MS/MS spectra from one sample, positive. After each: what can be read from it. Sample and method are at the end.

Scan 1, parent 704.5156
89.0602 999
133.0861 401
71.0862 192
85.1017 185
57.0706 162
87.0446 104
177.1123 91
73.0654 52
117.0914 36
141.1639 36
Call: [M+NH4]+ of C34H70O13; a weak lead is CCCCCCCCCCOCCOCCOCCOCCOCCOCCOCCOCCOCCOCCOCCOCCO or something close to it. Class: Organooxygen compounds. Confidence 0.58. RT 9.8 min.
Assigned peaks: 57.0706 C4H9+; 71.0862 C5H11+; 73.0654 C4H9O+; 85.1017 C6H13+; 87.0446 C4H7O2+; 89.0602 C4H9O2+; 133.0861 C6H13O3+; 177.1123 C8H17O4+
Possible structures for C34H70O13 [M+NH4]+ (probability): CCCCCCCCCCOCCOCCOCCOCCOCCOCCOCCOCCOCCOCCOCCOCCO (0.58); something else (0.42)

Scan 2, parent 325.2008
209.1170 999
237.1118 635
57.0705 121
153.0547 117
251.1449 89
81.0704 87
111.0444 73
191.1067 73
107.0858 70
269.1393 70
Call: Likely formula C18H28O5 ([M+H]+, ion C18H29O5+). Confidence 0.75. RT 9.7 min.
Assigned peaks: 57.0705 C4H9+; 81.0704 C6H9+; 107.0858 C8H11+; 111.0444 C6H7O2+; 153.0547 C8H9O3+; 191.1067 C12H15O2+; 209.1170 C12H17O3+; 269.1393 C14H21O5+

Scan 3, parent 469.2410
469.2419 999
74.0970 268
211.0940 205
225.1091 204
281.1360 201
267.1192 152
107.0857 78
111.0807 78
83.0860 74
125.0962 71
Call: Composition C22H38NaO9+; not identified further. Confidence 0.99. RT 9.4 min.
Assigned peaks: 83.0860 C6H11+; 107.0857 C8H11+; 111.0807 C7H11O+; 125.0962 C8H13O+; 211.0940 C9H16NaO4+; 281.1360 C13H22NaO5+; 469.2419 C22H38NaO9+ precursor

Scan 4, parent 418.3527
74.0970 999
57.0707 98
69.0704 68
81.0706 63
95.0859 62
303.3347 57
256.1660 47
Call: Tentative composition C23H48NO5+. Confidence 0.66. RT 9.7 min.
Assigned peaks: 57.0707 C4H9+; 69.0704 C5H9+; 74.0970 C4H12N+; 81.0706 C6H9+; 95.0859 C7H11+

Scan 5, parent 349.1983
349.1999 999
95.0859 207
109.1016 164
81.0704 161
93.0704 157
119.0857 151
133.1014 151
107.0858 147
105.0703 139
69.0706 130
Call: Tentative composition C18H30NaO5+. This scan alone may not settle the call. Confidence 0.72. RT 9.5 min.
Assigned peaks: 69.0706 C5H9+; 81.0704 C6H9+; 93.0704 C7H9+; 95.0859 C7H11+; 105.0703 C8H9+; 107.0858 C8H11+; 109.1016 C8H13+; 119.0857 C9H11+; 133.1014 C10H13+; 349.1999 C18H30NaO5+ precursor

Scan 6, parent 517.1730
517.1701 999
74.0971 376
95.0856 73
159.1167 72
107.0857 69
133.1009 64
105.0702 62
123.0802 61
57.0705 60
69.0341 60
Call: Small ions: 107.0857 C8H11+, 105.0702 C8H9+, 95.0856 C7H11+, 74.0971 C4H12N+, 69.0341 C4H5O+, 57.0705 C4H9+. RT 9.4 min.

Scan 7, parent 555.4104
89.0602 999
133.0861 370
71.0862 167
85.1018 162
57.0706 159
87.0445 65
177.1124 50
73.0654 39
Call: [M+H]+ of C28H58O10; a weak lead is CCCCCCCCCCOCCOCCOCCOCCOCCOCCOCCOCCOCCO or something close to it. Class: Organooxygen compounds. Confidence 0.53. RT 9.9 min.
Assigned peaks: 57.0706 C4H9+; 71.0862 C5H11+; 85.1018 C6H13+; 87.0445 C4H7O2+; 89.0602 C4H9O2+; 133.0861 C6H13O3+; 177.1124 C8H17O4+
Possible structures for C28H58O10 [M+H]+ (probability): CCCCCCCCCCOCCOCCOCCOCCOCCOCCOCCOCCOCCO (0.53); CC(C)CCCCCCCOCCOCCOCCOCCOCCOCCOCCOCCOCCO (0.06); something else (0.41)

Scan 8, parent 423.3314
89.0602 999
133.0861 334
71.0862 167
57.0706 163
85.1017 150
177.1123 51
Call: [M+H]+ of C22H46O7; a weak lead is CCCCCCCCCCOCCOCCOCCOCCOCCOCCO or something close to it. Confidence 0.60. RT 9.9 min.
Assigned peaks: 57.0706 C4H9+; 71.0862 C5H11+; 85.1017 C6H13+; 89.0602 C4H9O2+; 133.0861 C6H13O3+; 177.1123 C8H17O4+
Possible structures for C22H46O7 [M+H]+ (probability): CCCCCCCCCCOCCOCCOCCOCCOCCOCCO (0.60); something else (0.40)

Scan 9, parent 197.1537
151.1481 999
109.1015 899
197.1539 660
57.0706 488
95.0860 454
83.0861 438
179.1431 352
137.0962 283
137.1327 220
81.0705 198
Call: Likely formula C12H20O2 ([M+H]+, ion C12H21O2+). Confidence 0.80. RT 9.6 min.
Assigned peaks: 57.0706 C4H9+; 81.0705 C6H9+; 83.0861 C6H11+; 95.0860 C7H11+; 109.1015 C8H13+; 137.0962 C9H13O+; 137.1327 C10H17+; 151.1481 C11H19+; 179.1431 C12H19O+; 197.1539 C12H21O2+ precursor

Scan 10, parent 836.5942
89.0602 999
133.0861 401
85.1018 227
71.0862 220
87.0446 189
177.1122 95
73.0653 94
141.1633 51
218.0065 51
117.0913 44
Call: Likely formula C40H82O16 ([M+NH4]+, ion C40H86NO16+). Class: Organooxygen compounds. Confidence 0.90. RT 9.8 min.
Assigned peaks: 71.0862 C5H11+; 73.0653 C4H9O+; 85.1018 C6H13+; 87.0446 C4H7O2+; 89.0602 C4H9O2+; 117.0913 C6H13O2+; 133.0861 C6H13O3+; 141.1633 C10H21+; 177.1122 C8H17O4+
Possible structures for C40H82O16 [M+NH4]+ (probability): CCCCCCCCCCOCCOCCOCCOCCOCCOCCOCCOCCOCCOCCOCCOCCOCCOCCOCCO (0.48); something else (0.52)

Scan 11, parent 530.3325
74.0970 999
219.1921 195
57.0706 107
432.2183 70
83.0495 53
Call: Tentative composition C27H48NO9+. Confidence 0.51. RT 9.5 min.
Assigned peaks: 57.0706 C4H9+; 74.0970 C4H12N+; 83.0495 C5H7O+

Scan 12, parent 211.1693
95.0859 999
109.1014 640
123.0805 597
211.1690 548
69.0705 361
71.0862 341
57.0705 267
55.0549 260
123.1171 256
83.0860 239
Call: Likely formula C13H22O2 ([M+H]+, ion C13H23O2+). Confidence 0.85. RT 9.7 min.
Assigned peaks: 55.0549 C4H7+; 57.0705 C4H9+; 69.0705 C5H9+; 71.0862 C5H11+; 83.0860 C6H11+; 95.0859 C7H11+; 109.1014 C8H13+; 123.0805 C8H11O+; 123.1171 C9H15+; 211.1690 C13H23O2+ precursor

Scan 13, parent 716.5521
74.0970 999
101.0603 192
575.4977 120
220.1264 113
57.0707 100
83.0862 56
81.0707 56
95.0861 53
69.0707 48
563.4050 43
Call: Tentative composition C36H78NO12+. The call may need more than this one scan. Confidence 0.64. RT 9.8 min.
Assigned peaks: 57.0707 C4H9+; 69.0707 C5H9+; 81.0707 C6H9+; 83.0862 C6H11+; 95.0861 C7H11+; 101.0603 C5H9O2+

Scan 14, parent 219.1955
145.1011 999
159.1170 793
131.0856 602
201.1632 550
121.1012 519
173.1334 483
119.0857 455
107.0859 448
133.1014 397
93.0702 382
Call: Tentative composition C12H27O3+. This scan alone may not settle the call. RT 9.4 min.

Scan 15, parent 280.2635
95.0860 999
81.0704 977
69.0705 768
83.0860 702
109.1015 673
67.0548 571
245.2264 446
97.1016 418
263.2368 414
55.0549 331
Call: A weak lead: FA 18:2 amide, C18H33NO, [M+H]+. Confidence 0.66. RT 9.6 min.
Assigned peaks: 55.0549 C4H7+; 67.0548 C5H7+; 69.0705 C5H9+; 81.0704 C6H9+; 83.0860 C6H11+; 95.0860 C7H11+; 97.1016 C7H13+; 109.1015 C8H13+; 245.2264 C18H29+; 263.2368 C18H31O+

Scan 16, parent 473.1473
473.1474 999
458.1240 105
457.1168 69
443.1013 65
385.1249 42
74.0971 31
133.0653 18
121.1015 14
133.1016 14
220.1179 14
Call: Small ions: 133.1016 C10H13+, 121.1015 C9H13+, 74.0971 C4H12N+. RT 9.5 min.

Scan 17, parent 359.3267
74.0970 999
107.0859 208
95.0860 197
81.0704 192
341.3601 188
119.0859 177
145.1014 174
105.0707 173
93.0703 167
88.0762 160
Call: Tentative composition C20H43N2O3+. The call may need more than this one scan. Confidence 0.64. RT 9.6 min.
Assigned peaks: 74.0970 C4H12N+; 81.0704 C6H9+; 88.0762 C4H10NO+; 93.0703 C7H9+; 95.0860 C7H11+; 105.0707 C8H9+; 107.0859 C8H11+; 119.0859 C9H11+; 145.1014 C11H13+

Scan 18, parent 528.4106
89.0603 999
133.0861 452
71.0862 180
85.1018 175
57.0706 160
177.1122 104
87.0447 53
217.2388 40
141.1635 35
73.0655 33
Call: [M+NH4]+ of C26H54O9; probably CCCCCCCCCCOCCOCCOCCOCCOCCOCCOCCOCCO or a near isomer. Class: Organooxygen compounds. Confidence 0.71. RT 9.9 min.
Assigned peaks: 57.0706 C4H9+; 71.0862 C5H11+; 85.1018 C6H13+; 87.0447 C4H7O2+; 89.0603 C4H9O2+; 133.0861 C6H13O3+; 177.1122 C8H17O4+
Possible structures for C26H54O9 [M+NH4]+ (probability): CCCCCCCCCCOCCOCCOCCOCCOCCOCCOCCOCCO (0.71); something else (0.29)

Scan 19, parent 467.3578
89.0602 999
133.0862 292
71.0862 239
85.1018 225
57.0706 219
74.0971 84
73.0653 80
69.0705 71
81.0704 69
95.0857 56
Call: [M+H]+ of C24H50O8; a weak lead is CCCCCCCCCCOCCOCCOCCOCCOCCOCCOCCO or something close to it. Class: Organooxygen compounds. Confidence 0.53. RT 9.9 min.
Assigned peaks: 57.0706 C4H9+; 69.0705 C5H9+; 71.0862 C5H11+; 73.0653 C4H9O+; 81.0704 C6H9+; 85.1018 C6H13+; 89.0602 C4H9O2+; 95.0857 C7H11+; 133.0862 C6H13O3+
Possible structures for C24H50O8 [M+H]+ (probability): CCCCCCCCCCOCCOCCOCCOCCOCCOCCOCCO (0.53); something else (0.47)

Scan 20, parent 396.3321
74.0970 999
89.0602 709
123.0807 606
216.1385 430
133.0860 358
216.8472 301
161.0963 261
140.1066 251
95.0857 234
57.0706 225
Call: Tentative composition C20H46NO6+. Class: Organooxygen compounds. Confidence 0.84. RT 9.8 min.
Assigned peaks: 57.0706 C4H9+; 89.0602 C4H9O2+; 95.0857 C7H11+; 123.0807 C8H11O+; 133.0860 C6H13O3+; 161.0963 C11H13O+

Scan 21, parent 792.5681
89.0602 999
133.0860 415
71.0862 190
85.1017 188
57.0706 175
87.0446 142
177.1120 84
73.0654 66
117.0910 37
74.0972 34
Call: [M+NH4]+ of C38H78O15; probably CCCCCCCCCCOCCOCCOCCOCCOCCOCCOCCOCCOCCOCCOCCOCCOCCOCCO or a near isomer. Class: Organooxygen compounds. Confidence 0.71. RT 9.8 min.
Assigned peaks: 57.0706 C4H9+; 71.0862 C5H11+; 73.0654 C4H9O+; 85.1017 C6H13+; 87.0446 C4H7O2+; 89.0602 C4H9O2+; 133.0860 C6H13O3+; 177.1120 C8H17O4+
Possible structures for C38H78O15 [M+NH4]+ (probability): CCCCCCCCCCOCCOCCOCCOCCOCCOCCOCCOCCOCCOCCOCCOCCOCCOCCO (0.71); something else (0.29)

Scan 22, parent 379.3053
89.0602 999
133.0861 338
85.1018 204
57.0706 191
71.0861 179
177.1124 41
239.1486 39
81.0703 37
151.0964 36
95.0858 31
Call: [M+H]+ of C20H42O6; a weak lead is 2-[2-[2-[2-(2-decoxyethoxy)ethoxy]ethoxy]ethoxy]ethanol, CCCCCCCCCCOCCOCCOCCOCCOCCO or something close to it. Confidence 0.61. RT 9.9 min.
Assigned peaks: 57.0706 C4H9+; 71.0861 C5H11+; 85.1018 C6H13+; 89.0602 C4H9O2+; 133.0861 C6H13O3+; 177.1124 C8H17O4+
Possible structures for C20H42O6 [M+H]+ (probability): 2-[2-[2-[2-(2-decoxyethoxy)ethoxy]ethoxy]ethoxy]ethanol, CCCCCCCCCCOCCOCCOCCOCCOCCO (0.61); CCCCCCC(C)CCOCCOCCOCCOCCOCCO (0.03); something else (0.36)

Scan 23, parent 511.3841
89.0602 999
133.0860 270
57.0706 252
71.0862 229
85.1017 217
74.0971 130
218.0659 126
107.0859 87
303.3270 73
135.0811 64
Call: [M+H]+ of C26H54O9; a weak lead is CCCCCCCCCCOCCOCCOCCOCCOCCOCCOCCOCCO or something close to it. Class: Organooxygen compounds. Confidence 0.59. RT 9.9 min.
Assigned peaks: 57.0706 C4H9+; 71.0862 C5H11+; 85.1017 C6H13+; 89.0602 C4H9O2+; 107.0859 C8H11+; 133.0860 C6H13O3+; 135.0811 C9H11O+
Possible structures for C26H54O9 [M+H]+ (probability): CCCCCCCCCCOCCOCCOCCOCCOCCOCCOCCOCCO (0.59); something else (0.41)

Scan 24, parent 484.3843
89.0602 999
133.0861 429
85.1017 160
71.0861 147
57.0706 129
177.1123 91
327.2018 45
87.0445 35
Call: [M+NH4]+ of C24H50O8; a weak lead is CCCCCCCCCCOCCOCCOCCOCCOCCOCCOCCO or something close to it. Class: Organooxygen compounds. Confidence 0.67. RT 9.9 min.
Assigned peaks: 57.0706 C4H9+; 71.0861 C5H11+; 85.1017 C6H13+; 89.0602 C4H9O2+; 133.0861 C6H13O3+; 177.1123 C8H17O4+; 327.2018 C14H31O8+
Possible structures for C24H50O8 [M+NH4]+ (probability): CCCCCCCCCCOCCOCCOCCOCCOCCOCCOCCO (0.67); something else (0.33)

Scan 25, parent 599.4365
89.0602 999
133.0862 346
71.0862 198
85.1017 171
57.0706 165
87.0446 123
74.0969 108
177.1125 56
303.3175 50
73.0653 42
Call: [M+H]+ of C30H62O11; a weak lead is CCCCCCCCCCOCCOCCOCCOCCOCCOCCOCCOCCOCCOCCO or something close to it. Class: Organooxygen compounds. Confidence 0.59. RT 9.9 min.
Assigned peaks: 57.0706 C4H9+; 71.0862 C5H11+; 73.0653 C4H9O+; 85.1017 C6H13+; 87.0446 C4H7O2+; 89.0602 C4H9O2+; 133.0862 C6H13O3+; 177.1125 C8H17O4+
Possible structures for C30H62O11 [M+H]+ (probability): CCCCCCCCCCOCCOCCOCCOCCOCCOCCOCCOCCOCCOCCO (0.59); CCCCCCC(CCC)OCCOCCOCCOCCOCCOCCOCCOCCOCCOCCO (0.03); something else (0.38)

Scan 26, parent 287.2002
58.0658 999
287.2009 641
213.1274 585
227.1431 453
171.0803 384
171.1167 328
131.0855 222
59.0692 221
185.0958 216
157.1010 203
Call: Likely formula C19H26O2 ([M+H]+, ion C19H27O2+). Confidence 0.72. RT 9.5 min.
Assigned peaks: 131.0855 C10H11+; 157.1010 C12H13+; 171.0803 C12H11O+; 171.1167 C13H15+; 185.0958 C13H13O+; 213.1274 C15H17O+; 227.1431 C16H19O+; 287.2009 C19H27O2+ precursor
Possible structures for C19H26O2 [M+H]+ (probability): C=C1CCC=C(C)CCC2C(=CC=CCC)C(=O)OCC12 (in silico) (0.11); C=CCCC1=C2C(=O)C(C)(C)CCC2C(O)C(=C)C12CC2 (0.04); C=C1C(=O)OC2C1CCC(=C)C1CC(C(C)(C)C)C(=C)C12 (0.04); CC1=CCC=CC=CC(C(C)C)CCC2=CC(C1)OC2=O (0.04); C=CC1(C)CCC2C(=C3CC4C(C)(C(=O)O)CCCC324)C1 (0.03); something else (0.74)

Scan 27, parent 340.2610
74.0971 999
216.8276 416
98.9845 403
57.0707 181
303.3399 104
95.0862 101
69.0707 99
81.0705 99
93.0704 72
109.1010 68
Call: Small ions: 109.1010 C8H13+, 95.0862 C7H11+, 93.0704 C7H9+, 81.0705 C6H9+, 74.0971 C4H12N+. RT 9.9 min.

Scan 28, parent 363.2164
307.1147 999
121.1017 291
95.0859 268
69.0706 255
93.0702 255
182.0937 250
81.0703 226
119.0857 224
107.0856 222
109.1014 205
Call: Likely formula C21H30O5 ([M+H]+, ion C21H31O5+). Confidence 0.98. RT 9.7 min.
Assigned peaks: 69.0706 C5H9+; 81.0703 C6H9+; 93.0702 C7H9+; 95.0859 C7H11+; 107.0856 C8H11+; 109.1014 C8H13+; 119.0857 C9H11+; 121.1017 C9H13+; 182.0937 C10H14O3+•
Possible structures for C21H30O5 [M+H]+ (probability): COC1C=C(CCC2(C)C(C)CCC3(C)C(C(=O)O)=CCCC32)C(=O)O1 (0.06); Cespihypotin S, C=C1CCC2CCC34OC3(C(O)(CC(C)=CC(=O)C1)OC4OC)C2(C)C (0.04); COC1CC2C3(C)CCC(OC3=O)C2(C)C23CCC(C(C)C)(C=C12)OO3 (0.03); something else (0.87)

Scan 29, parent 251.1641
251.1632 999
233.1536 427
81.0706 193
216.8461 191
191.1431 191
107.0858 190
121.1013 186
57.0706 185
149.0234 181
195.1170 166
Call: Neutral losses: H2O to 233.1536, C2H4O2 to 191.1431. Small ions: 121.1013 C9H13+, 107.0858 C8H11+, 81.0706 C6H9+. RT 9.7 min.

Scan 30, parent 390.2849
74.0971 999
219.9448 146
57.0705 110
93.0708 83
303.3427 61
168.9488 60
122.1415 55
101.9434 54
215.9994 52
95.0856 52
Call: Tentative composition C20H40NO6+. Confidence 0.84. RT 9.6 min.
Assigned peaks: 57.0705 C4H9+; 74.0971 C4H12N+; 93.0708 C7H9+; 95.0856 C7H11+

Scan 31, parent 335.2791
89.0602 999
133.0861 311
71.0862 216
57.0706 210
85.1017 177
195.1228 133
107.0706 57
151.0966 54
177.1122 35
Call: [M+H]+ of C18H38O5; a weak lead is 2-[2-[2-(2-decoxyethoxy)ethoxy]ethoxy]ethanol, CCCCCCCCCCOCCOCCOCCOCCO or something close to it. Class: Organooxygen compounds. Confidence 0.70. RT 9.9 min.
Assigned peaks: 57.0706 C4H9+; 71.0862 C5H11+; 85.1017 C6H13+; 107.0706 C4H11O3+; 151.0966 C6H15O4+; 195.1228 C8H19O5+
Possible structures for C18H38O5 [M+H]+ (probability): 2-[2-[2-(2-decoxyethoxy)ethoxy]ethoxy]ethanol, CCCCCCCCCCOCCOCCOCCOCCO (0.70); something else (0.30)

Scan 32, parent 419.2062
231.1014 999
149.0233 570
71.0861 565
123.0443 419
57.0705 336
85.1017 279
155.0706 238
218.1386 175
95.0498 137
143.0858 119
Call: Tentative composition C23H31O7+. Confidence 0.89. RT 9.5 min.
Assigned peaks: 57.0705 C4H9+; 71.0861 C5H11+; 85.1017 C6H13+; 95.0498 C6H7O+; 123.0443 C7H7O2+; 143.0858 C11H11+; 149.0233 C8H5O3+; 155.0706 C8H11O3+; 231.1014 C14H15O3+

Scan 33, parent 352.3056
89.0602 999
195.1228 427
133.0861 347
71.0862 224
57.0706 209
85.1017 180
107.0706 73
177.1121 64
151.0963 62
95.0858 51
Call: [M+NH4]+ of C18H38O5; a weak lead is 2-[2-[2-(2-decoxyethoxy)ethoxy]ethoxy]ethanol, CCCCCCCCCCOCCOCCOCCOCCO or something close to it. Class: Organooxygen compounds. Confidence 0.58. RT 9.9 min.
Assigned peaks: 57.0706 C4H9+; 71.0862 C5H11+; 85.1017 C6H13+; 95.0858 C7H11+; 107.0706 C4H11O3+; 151.0963 C6H15O4+; 195.1228 C8H19O5+
Possible structures for C18H38O5 [M+NH4]+ (probability): 2-[2-[2-(2-decoxyethoxy)ethoxy]ethoxy]ethanol, CCCCCCCCCCOCCOCCOCCOCCO (0.58); 2-[2-[2-[2-(8-methylnonoxy)ethoxy]ethoxy]ethoxy]ethanol, CC(C)CCCCCCCOCCOCCOCCOCCO (0.08); something else (0.34)

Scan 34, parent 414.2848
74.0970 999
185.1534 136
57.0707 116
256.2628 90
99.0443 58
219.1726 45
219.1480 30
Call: Tentative composition C22H40NO6+. This scan alone may not settle the call. Confidence 0.72. RT 9.7 min.
Assigned peaks: 57.0707 C4H9+; 74.0970 C4H12N+; 99.0443 C5H7O2+; 185.1534 C11H21O2+

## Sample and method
Source given for the study: environmental samples
Mass spectrometer: Q Exactive HF
Preparation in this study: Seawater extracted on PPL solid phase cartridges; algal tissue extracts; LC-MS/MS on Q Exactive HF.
Sample metadata: water position: Benthos; setting: kelp forest site 1; material: seawater dissolved organic matter; extract: PPL solid phase extraction
Title: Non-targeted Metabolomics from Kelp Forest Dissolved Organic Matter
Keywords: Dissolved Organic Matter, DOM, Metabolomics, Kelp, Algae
